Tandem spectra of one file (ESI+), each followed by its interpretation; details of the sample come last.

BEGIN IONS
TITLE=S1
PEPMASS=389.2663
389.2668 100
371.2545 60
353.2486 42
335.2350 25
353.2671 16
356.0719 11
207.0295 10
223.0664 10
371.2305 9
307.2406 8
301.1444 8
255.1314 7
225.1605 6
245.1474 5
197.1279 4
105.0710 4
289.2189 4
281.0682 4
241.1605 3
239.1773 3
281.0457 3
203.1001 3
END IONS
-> C24H37O4+; most likely C24H36O4 as [M+H]+. No structure assigned. Retention 18.6 min.

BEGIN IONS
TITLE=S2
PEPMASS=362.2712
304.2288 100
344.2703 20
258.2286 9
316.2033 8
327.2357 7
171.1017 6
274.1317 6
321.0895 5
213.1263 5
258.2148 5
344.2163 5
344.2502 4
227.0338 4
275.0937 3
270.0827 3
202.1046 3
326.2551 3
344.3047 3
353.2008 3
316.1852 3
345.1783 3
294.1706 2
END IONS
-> Tentative composition C22H36NO3+. This scan alone may not settle the call. Retention 18.7 min.
Peak assignments: 327.2357 C22H31O2+ (H2O + NH3 lost); 304.2288 C19H30NO2+ (C3H6O lost); 171.1017 C9H15O3+ (C13H21N lost)

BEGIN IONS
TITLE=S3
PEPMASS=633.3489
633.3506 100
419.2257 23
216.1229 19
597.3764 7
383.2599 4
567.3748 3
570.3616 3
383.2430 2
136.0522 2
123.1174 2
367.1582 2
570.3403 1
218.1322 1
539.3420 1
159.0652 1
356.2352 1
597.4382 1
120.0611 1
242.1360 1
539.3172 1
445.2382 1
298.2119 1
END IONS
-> Neutral losses: HCl to 597.3764. Fragments with one fitting formula: 123.1174 C9H15+. Retention 18.8 min.

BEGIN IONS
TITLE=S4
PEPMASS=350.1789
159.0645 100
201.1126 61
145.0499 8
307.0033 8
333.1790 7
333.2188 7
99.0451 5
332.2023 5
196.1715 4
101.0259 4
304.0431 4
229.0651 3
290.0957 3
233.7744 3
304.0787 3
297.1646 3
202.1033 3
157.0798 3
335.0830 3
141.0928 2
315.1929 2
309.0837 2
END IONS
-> Ranked ion formulas (unconfirmed): C15H28NO8+ 0.27. Retention 18.8 min.

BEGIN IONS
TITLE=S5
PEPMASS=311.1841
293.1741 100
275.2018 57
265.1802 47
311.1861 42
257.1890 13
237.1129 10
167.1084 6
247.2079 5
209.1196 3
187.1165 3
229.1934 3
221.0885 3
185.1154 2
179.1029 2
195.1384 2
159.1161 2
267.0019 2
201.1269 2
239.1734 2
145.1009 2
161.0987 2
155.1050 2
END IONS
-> Neutral losses: H2O to 293.1741, CH2O2 to 265.1802. Retention 18.8 min.

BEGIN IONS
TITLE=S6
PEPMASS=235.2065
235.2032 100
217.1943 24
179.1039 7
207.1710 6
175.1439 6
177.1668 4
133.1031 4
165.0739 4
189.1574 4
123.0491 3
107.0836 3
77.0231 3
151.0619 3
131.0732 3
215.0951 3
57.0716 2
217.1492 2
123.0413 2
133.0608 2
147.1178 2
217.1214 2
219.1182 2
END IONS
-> Ranked ion formulas (unconfirmed): C16H27O+ 0.72. Under C16H27O+: fragments: 217.1943 C16H25+, 147.1178 C11H15+, 133.1031 C10H13+, 57.0716 C4H9+. Retention 19.0 min.

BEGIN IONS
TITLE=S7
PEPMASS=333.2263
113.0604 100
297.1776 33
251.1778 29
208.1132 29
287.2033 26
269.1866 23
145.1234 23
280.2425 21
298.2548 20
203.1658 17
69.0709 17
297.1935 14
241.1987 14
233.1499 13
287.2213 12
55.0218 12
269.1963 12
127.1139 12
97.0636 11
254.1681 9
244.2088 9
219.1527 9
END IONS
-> Tentative composition C17H33O6+. This ion alone may not settle the call. Retention 19.0 min.

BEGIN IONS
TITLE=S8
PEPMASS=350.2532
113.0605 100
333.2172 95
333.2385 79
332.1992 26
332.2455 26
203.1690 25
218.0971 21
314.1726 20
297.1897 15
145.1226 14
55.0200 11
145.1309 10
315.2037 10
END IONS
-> The ion is C17H36NO6+. This scan alone may not settle the call. Retention 19.0 min.

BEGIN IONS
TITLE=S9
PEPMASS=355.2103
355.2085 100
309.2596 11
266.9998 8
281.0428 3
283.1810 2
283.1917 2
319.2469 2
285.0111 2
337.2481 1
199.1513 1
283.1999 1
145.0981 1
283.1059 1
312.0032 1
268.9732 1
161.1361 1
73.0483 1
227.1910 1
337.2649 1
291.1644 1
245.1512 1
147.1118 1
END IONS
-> Tentative composition C17H32NaO6+. This ion alone may not settle the call. Retention 19.0 min.

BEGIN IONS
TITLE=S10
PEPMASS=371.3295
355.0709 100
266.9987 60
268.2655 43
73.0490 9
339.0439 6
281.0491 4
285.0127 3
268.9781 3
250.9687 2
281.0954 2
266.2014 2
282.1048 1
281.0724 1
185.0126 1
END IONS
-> Tentative composition C21H43N2O3+. Some main peaks are unassigned, so the spectrum may be mixed. Retention 19.0 min.

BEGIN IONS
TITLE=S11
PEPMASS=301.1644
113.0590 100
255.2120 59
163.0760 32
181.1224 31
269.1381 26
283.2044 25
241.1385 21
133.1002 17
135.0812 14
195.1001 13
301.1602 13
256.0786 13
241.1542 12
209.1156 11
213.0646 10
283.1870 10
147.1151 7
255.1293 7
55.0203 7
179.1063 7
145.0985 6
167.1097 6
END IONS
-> Tentative composition C15H25O6+. This ion alone may not settle the call. Retention 19.0 min.
Peak assignments: 269.1381 C14H21O5+ (CH4O lost); 209.1156 C12H17O3+ (C3H8O3 lost); 195.1001 C11H15O3+ (C4H10O3 lost); 181.1224 C11H17O2+ (C4H8O4 lost); 179.1063 C11H15O2+ (C4H10O4 lost); 163.0760 C10H11O2+ (C5H14O4 lost); 135.0812 C9H11O+ (C6H14O5 lost); 133.1002 C10H13+ (C5H12O6 lost); 113.0590 C6H9O2+ (C9H16O4 lost)

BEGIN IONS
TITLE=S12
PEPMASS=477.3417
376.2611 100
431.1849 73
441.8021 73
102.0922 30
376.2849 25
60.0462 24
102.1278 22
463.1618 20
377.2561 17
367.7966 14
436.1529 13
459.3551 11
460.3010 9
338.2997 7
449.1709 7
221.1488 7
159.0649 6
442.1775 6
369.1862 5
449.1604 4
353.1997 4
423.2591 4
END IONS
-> Fragments with one fitting formula: 102.1278 C6H16N+, 60.0462 C2H6NO+. Retention 19.1 min.

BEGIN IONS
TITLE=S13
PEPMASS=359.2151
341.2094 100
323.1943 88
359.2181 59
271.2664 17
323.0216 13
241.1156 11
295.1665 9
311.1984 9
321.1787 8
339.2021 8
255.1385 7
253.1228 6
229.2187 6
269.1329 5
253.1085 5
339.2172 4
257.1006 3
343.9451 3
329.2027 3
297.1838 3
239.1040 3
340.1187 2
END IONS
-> Tentative composition C20H32NaO4+. This scan alone may not settle the call. Retention 19.1 min.

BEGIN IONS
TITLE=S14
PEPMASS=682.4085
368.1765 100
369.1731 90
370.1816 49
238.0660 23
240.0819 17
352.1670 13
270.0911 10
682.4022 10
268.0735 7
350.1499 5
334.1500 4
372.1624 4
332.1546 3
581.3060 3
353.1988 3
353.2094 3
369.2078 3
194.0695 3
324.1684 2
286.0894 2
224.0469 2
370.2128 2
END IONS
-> Ranked ion formulas (unconfirmed): C36H61NO9P+ 0.22. Retention 19.1 min.

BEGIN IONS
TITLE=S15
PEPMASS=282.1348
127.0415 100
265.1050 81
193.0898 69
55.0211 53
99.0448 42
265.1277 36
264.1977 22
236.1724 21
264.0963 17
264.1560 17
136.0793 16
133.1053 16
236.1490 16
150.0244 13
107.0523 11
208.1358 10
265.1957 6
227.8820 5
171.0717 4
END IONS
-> Ranked ion formulas (unconfirmed): C14H20NO5+ 0.49. Neutral losses: C6H10O4 to 136.0793. Retention 19.2 min.

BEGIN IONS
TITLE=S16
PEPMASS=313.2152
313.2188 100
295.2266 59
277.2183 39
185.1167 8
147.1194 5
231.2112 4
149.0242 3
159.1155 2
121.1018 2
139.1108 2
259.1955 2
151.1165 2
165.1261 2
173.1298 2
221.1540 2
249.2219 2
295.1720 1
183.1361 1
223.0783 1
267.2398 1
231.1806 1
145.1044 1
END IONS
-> Tentative composition C21H29O2+. Retention 19.2 min.

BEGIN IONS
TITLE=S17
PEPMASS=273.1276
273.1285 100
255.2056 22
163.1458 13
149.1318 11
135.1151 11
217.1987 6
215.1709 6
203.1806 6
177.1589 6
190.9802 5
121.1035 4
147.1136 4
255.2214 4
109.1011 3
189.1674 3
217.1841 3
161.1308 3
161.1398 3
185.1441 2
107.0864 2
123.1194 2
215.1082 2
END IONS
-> Fragments with one fitting formula: 107.0864 C8H11+. Retention 19.2 min.

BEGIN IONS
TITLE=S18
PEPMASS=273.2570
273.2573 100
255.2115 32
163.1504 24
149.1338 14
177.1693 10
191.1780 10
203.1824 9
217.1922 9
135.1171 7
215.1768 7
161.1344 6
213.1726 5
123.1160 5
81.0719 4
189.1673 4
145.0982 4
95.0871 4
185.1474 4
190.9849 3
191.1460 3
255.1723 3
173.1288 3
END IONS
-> The ion is C20H33+. This scan alone may not settle the call. Retention 19.2 min.

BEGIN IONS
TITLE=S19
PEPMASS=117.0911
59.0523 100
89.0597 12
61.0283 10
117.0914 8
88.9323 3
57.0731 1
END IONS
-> The ion is C6H13O2+. Some main peaks are unassigned, so the spectrum may be mixed. Retention 19.3 min.

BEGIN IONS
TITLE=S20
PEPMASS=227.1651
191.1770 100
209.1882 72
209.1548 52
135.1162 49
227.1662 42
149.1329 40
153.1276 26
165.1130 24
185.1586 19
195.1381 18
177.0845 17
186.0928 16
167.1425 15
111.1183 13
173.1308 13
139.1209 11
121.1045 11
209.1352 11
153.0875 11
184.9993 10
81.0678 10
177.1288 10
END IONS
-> Tentative composition C13H23O3+. Retention 19.3 min.

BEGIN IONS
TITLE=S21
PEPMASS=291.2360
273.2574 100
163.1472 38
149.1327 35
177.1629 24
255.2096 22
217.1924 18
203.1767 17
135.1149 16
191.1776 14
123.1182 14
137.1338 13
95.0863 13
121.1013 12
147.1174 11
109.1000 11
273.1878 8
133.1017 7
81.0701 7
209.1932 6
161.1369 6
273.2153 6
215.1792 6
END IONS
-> Fragments with one fitting formula: 137.1338 C10H17+, 123.1182 C9H15+. Retention 19.3 min.

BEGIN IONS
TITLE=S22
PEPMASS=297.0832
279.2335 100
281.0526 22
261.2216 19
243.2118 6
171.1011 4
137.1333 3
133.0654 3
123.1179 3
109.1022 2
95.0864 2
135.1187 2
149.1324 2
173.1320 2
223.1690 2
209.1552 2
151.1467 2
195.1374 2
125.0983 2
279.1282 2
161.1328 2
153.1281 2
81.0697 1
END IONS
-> Likely siloxane background ion. This scan alone may not settle the call. Retention 19.3 min.

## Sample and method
MS platform: TripleTOF 5600
Preparation in this study: Cell-free supernatant lyophilized, extracted with cold acetone, resuspended in water:acetonitrile 95:5. Phenyl-Hexyl nanoLC, TripleTOF 5600+ ESI positive, data-dependent acquisition.
Method: TripleTOF 5600+ positive, Phenyl-Hexyl nanoLC
Run type: pooled QC
Data set: Untargeted Metabolomics of cell-free extracts from Aspergillus sydowii grown under low- and high-salt conditions
MassIVE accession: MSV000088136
